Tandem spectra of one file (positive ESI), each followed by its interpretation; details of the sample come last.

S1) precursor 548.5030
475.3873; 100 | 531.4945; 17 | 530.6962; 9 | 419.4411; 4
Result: Tentative composition C35H66NO3+. A better scan would help confirm this. Some main peaks are unassigned, so the spectrum may be mixed. Eluted at 3660 s.

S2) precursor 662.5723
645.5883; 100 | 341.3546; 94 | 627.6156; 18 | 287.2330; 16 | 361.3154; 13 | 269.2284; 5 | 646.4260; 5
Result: Tentative composition C41H76NO5+. A better scan would help confirm this. Some main peaks are unassigned, so the spectrum may be mixed. Eluted at 3647 s.

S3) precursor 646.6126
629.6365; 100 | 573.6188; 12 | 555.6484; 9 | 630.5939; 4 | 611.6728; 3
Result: Likely inorganic or metal-containing ion. (p = 0.80). Eluted at 3665 s.

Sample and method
Species: Mus musculus
MS platform: LTQ Orbitrap Velos
Material: lung
Time: 2 days
Method: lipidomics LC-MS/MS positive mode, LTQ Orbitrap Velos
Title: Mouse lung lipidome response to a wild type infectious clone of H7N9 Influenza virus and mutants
Keywords: omics, lipidomics, H7N9
Repository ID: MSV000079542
